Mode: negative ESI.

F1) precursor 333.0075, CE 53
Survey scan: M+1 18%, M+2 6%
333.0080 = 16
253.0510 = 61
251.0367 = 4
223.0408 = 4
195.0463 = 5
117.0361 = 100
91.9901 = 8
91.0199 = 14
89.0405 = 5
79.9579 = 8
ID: Likely formula C15H10O7S ([M-H]-, ion C15H9O7S-). Much of the strong signal is not assigned to this ion. RT = 199 s

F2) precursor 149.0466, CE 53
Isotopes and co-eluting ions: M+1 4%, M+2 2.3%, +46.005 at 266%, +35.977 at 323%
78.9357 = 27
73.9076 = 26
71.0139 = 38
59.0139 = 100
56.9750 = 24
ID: By mass alone: 71.0139 C3H3O2-, 59.0139 C2H3O2-. RT = 208 s

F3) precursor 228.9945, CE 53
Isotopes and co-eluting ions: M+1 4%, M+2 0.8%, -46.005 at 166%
182.9897 = 8 C3HF6O2- (CH2O2 lost)
112.9872 = 31
68.9959 = 100 CF3-
ID: Ion formula probably C4H3F6O4-. RT = 211 s

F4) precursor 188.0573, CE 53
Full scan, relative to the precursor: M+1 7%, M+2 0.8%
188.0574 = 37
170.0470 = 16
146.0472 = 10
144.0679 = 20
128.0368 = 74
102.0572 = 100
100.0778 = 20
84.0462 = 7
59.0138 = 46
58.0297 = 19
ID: Mass differences fit CO2 to 144.0679, C2H4O2 to 128.0368, C3H2O3 to 102.0572, C5H7NO3 to 59.0138. By mass alone: 146.0472 C6H4N5-, 59.0138 C2H3O2-, 58.0297 C2H4NO-. RT = 205 s

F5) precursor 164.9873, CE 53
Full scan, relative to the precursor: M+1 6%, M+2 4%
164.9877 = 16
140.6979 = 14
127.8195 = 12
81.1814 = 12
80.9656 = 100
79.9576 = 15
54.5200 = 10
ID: Likely inorganic or metal-containing ion. This scan alone may not settle the call. RT = 212 s

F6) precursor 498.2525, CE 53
124.0088 = 6
106.9821 = 11
80.9656 = 15 HO3S-
79.9577 = 100
ID: Likely formula C25H41NO7S ([M-H]-, ion C25H40NO7S-). The spectrum may be mixed. RT = 202 s.
Chance of each structure for C25H41NO7S [M-H]-: CC(CC(=O)NCCS(=O)(=O)O)C1CCC2C3C(=O)CC4CC(O)CCC4(C)C3CC(O)C12C (in silico), p=0.12; none of these, p=0.88

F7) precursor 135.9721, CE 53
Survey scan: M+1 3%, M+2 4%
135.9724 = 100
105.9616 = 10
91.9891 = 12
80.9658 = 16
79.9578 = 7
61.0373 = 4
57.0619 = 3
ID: Likely inorganic or metal-containing ion. RT = 199 s

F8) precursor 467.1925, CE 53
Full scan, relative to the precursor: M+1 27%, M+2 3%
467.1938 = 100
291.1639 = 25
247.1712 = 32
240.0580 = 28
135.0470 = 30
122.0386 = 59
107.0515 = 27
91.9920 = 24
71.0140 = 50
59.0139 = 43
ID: Ion formula probably C23H31O10-. This spectrum alone may not be enough to confirm it. RT = 209 s

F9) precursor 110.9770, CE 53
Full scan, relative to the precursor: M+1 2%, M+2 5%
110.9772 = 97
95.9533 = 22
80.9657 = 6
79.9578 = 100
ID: Likely inorganic or metal-containing ion. RT = 198 s

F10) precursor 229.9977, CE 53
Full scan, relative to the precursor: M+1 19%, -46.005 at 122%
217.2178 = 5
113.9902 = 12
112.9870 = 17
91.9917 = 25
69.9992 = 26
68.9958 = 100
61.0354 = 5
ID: Ion formula probably C4H3F6O4-. What was isolated is the M+1 isotope of that ion. RT = 215 s

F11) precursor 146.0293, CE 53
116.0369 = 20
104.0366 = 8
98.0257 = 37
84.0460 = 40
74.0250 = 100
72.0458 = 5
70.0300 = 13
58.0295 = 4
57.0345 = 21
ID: Mass differences fit CH4S to 98.0257. By mass alone: 84.0460 C4H6NO-, 74.0250 C2H4NO2-, 72.0458 C3H6NO-, 70.0300 C3H4NO-, 57.0345 C3H5O-. Commonly read as 74.0250 (glycinate), though other structures fit. The spectrum may be mixed. RT = 215 s

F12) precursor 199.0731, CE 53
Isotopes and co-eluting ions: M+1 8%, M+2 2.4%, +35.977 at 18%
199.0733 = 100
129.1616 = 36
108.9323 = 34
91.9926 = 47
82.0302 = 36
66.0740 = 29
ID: Ion formula probably C8H11N2O4-. This scan alone may not settle the call. Much of the strong signal is not assigned to this ion. RT = 206 s

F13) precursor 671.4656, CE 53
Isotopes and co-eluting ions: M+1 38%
671.4719 = 12 C37H68O8P- precursor
502.9760 = 6
255.2335 = 17 C16H31O2-
193.9771 = 6
179.7957 = 7
148.8304 = 5
91.9901 = 8
78.9595 = 100 O3P-
ID: Likely formula C37H69O8P ([M-H]-, ion C37H68O8P-). RT = 218 s

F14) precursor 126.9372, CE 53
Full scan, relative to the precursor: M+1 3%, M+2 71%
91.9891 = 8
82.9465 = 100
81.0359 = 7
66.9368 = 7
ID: Likely inorganic or metal-containing ion. RT = 205 s

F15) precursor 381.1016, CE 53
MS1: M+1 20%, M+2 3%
381.1018 = 77 C18H21O7S- precursor
301.1447 = 100 C18H21O4- (SO3 lost)
271.1335 = 33 C17H19O3-
253.1232 = 96 C17H17O2-
133.0675 = 24
121.0311 = 49
119.0518 = 18
107.0517 = 32
106.0438 = 21
79.9578 = 95
ID: [M-H]- of C18H22O7S; best candidate, uncertain: Enterodiol sulfate, O=S(=O)(O)Oc1cccc(CC(CO)C(CO)Cc2cccc(O)c2)c1. Class: Dibenzylbutane lignans. RT = 202 s.
Chance of each structure for C18H22O7S [M-H]-: Enterodiol sulfate, O=S(=O)(O)Oc1cccc(CC(CO)C(CO)Cc2cccc(O)c2)c1, p=0.54; none of these, p=0.46

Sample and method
Instrument: Thermo Q Exactive Orbitrap
This injection: run type: pooled QC; material: Duodenum; chromatography: HILIC; Merck SeQuant ZIC-HILIC (150 x 2.1 mm, 5 µm)
Title: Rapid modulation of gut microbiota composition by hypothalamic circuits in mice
